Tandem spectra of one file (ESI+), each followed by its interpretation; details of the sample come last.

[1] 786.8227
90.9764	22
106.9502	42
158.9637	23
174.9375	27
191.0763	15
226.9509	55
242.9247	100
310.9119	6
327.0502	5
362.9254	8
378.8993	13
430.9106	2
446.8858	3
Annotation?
Probably not a sample metabolite as such: salt cluster ion, C11H7O18F6Na9K+. Retention 0.9 min.

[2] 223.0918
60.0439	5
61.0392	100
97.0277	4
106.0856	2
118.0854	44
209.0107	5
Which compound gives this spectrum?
Tentatively NC(=O)NC1OC(CO)C(O)C(O)C1O (C7H14N2O6, [M+H]+). Class: Organooxygen compounds. Retention 1.1 min.
Chance of each structure for C7H14N2O6 [M+H]+: NC(=O)NC1OC(CO)C(O)C(O)C1O 68%; N=C(N)OC1OC(CO)C(O)C(O)C1O (in silico) 3%; none of these 29%
Peaks: 60.0439 C2H6NO+ (C5H9NO5 lost); 97.0277 C5H5O2+ (C2H10N2O4 lost); 118.0854 C5H12NO2+ (C2H3NO4 lost)

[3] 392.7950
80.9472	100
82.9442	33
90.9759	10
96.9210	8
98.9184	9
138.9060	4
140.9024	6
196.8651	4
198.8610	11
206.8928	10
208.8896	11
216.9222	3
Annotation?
Likely inorganic or metal-containing ion. Retention 1.0 min.

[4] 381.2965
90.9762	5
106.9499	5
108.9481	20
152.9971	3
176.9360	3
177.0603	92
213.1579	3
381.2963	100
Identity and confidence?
The ion is C21H42NaO4+. Another ion of the same compound would help confirm this. Some main peaks are unassigned, so the spectrum may be mixed. Retention 0.9 min.

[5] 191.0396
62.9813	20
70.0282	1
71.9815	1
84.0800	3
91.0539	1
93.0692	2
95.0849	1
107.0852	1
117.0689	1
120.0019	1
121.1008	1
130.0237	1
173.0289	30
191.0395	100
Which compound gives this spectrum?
Mass differences fit H2O to 173.0289. Formula: undetermined. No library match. Retention 1.0 min.

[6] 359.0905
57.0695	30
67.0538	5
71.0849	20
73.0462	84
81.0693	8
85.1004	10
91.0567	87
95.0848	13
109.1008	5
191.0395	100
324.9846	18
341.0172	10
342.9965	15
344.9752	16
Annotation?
Best ion formula, uncertain: C22H15O5+. The call may need more than this one scan. Some main peaks are unassigned, so the spectrum may be mixed. Retention 1.0 min.

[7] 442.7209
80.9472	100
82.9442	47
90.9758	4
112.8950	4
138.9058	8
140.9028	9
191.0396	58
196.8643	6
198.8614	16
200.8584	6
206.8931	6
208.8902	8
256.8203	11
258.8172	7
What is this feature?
Likely inorganic or metal-containing ion. Retention 1.0 min.

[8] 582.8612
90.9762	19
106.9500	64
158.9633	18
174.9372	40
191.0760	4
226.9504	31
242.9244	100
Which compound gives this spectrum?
Likely inorganic or metal-containing ion. Retention 0.9 min.

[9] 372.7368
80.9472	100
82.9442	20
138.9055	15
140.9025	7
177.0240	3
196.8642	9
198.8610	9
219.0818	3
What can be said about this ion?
Likely inorganic or metal-containing ion. Retention 1.0 min.

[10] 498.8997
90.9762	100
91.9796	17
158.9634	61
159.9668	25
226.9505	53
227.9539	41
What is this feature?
Probably not a sample metabolite as such: salt cluster ion, C7H3O10F6Na6+. Retention 0.9 min.

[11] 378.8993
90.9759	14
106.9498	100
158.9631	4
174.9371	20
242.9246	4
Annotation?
Likely inorganic or metal-containing ion. Retention 0.9 min.

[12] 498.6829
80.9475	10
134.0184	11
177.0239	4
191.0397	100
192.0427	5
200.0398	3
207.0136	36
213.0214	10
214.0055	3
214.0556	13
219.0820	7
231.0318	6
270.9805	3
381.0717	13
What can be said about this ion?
Likely inorganic or metal-containing ion. This scan alone may not settle the call. Retention 1.0 min.

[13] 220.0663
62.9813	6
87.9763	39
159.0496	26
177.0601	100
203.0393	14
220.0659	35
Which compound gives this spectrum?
Mass differences fit NH3 to 203.0393, HNCO to 177.0601. Formula: undetermined. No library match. Retention 1.1 min.

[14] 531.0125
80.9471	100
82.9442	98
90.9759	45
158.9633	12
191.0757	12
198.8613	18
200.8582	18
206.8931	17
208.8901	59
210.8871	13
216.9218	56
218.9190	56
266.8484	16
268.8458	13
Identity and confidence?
Likely inorganic or metal-containing ion. Retention 0.9 min.

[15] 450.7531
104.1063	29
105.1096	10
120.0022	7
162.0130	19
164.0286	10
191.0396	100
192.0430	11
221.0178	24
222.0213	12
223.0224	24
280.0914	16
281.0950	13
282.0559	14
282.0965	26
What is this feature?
Likely inorganic or metal-containing ion. This scan alone may not settle the call. Retention 1.0 min.

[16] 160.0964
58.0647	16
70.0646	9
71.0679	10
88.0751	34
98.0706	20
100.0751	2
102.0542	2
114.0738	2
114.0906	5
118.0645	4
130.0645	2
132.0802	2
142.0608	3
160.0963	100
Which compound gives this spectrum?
Tentatively Betonicine, C[N+]1(C)CC(O)CC1C(=O)[O-] (C7H13NO3, [M+H]+). Retention 1.1 min.
Chance of each structure for C7H13NO3 [M+H]+: Betonicine, C[N+]1(C)CC(O)CC1C(=O)[O-] 64%; none of these 36%
Peaks: 58.0647 C3H8N+ (C4H6O3 lost); 70.0646 C4H8N+ (C3H6O3 lost); 88.0751 C4H10NO+ (C3H4O2 lost); 102.0542 C4H8NO2+ (C3H6O lost); 114.0906 C6H12NO+ (CH2O2 lost); 160.0963 C7H14NO3+ precursor

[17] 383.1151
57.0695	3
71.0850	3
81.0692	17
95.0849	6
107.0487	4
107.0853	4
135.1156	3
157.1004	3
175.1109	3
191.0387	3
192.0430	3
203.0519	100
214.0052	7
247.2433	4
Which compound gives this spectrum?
Mass differences fit C6H12O6 to 203.0519. Small ions: 95.0849 C7H11+, 81.0692 C6H9+. Formula: undetermined. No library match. Retention 1.1 min.

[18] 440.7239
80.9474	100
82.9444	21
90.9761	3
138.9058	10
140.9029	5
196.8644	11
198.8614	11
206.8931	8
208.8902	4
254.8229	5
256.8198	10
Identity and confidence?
Likely inorganic or metal-containing ion. Retention 1.0 min.

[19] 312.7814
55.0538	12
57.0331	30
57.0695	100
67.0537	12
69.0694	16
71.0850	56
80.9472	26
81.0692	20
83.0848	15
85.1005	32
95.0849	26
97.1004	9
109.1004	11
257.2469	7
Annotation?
Probably not a sample metabolite as such: salt cluster ion, Cl5Na6+. This scan alone may not settle the call. Retention 1.0 min.

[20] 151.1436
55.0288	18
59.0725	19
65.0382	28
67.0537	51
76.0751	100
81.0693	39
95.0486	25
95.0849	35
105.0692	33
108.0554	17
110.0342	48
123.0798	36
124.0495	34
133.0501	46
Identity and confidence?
The ion is C6H19N2O2+. This scan alone may not settle the call. Retention 1.1 min.

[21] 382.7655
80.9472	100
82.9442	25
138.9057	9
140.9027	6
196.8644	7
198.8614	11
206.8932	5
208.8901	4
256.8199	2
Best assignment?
Likely inorganic or metal-containing ion. Retention 1.0 min.

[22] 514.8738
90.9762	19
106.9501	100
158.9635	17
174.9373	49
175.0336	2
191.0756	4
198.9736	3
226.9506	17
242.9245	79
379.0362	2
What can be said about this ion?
Likely inorganic or metal-containing ion. Retention 0.9 min.

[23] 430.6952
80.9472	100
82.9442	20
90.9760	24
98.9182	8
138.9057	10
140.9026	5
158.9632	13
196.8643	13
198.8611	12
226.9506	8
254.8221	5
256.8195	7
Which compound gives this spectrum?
Likely inorganic or metal-containing ion. Retention 1.0 min.

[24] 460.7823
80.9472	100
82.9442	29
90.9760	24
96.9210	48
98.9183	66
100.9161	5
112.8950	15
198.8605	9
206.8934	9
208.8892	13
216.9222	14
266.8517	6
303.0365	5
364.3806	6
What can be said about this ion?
Likely inorganic or metal-containing ion. Retention 1.0 min.

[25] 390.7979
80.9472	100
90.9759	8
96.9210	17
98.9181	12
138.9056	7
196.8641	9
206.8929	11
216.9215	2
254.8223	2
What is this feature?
Likely inorganic or metal-containing ion. Retention 1.0 min.

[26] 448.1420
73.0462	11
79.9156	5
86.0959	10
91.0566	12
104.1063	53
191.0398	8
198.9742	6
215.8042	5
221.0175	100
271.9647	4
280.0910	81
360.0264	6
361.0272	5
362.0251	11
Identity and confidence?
Small ions: 104.1063 C5H14NO+, 86.0959 C5H12N+. Formula: undetermined. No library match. Retention 1.0 min.

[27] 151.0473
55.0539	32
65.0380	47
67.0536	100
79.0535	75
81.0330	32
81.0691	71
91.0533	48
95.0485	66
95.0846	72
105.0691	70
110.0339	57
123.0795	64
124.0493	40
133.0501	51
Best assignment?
The ion is C5H8N2NaO2+. Another ion of the same compound would help confirm this. Retention 1.0 min.

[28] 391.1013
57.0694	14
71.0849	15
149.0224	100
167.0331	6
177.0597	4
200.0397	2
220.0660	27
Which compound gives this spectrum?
Small ions: 71.0849 C5H11+, 57.0694 C4H9+. Formula: undetermined. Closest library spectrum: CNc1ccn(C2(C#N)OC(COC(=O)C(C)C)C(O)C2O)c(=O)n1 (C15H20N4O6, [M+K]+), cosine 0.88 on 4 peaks; too weak to name it. Retention 1.1 min.

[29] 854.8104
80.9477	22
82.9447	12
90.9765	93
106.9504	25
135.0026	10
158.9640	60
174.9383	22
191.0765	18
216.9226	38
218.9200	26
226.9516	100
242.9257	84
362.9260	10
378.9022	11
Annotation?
Probably not a sample metabolite as such: salt cluster ion, C12H12O24Na12K+. Retention 0.9 min.

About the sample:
Sample origin: Homo sapiens
Mass spectrometer: Orbitrap Fusion Lumos
Preparation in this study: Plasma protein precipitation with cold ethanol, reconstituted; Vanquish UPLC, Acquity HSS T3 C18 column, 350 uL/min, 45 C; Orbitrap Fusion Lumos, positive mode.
This injection: method: C18 HSS T3, positive mode; group: suite 2 material C; material: plasma (NIST RM 8231 suite); extract: cold ethanol protein precipitation
Dataset: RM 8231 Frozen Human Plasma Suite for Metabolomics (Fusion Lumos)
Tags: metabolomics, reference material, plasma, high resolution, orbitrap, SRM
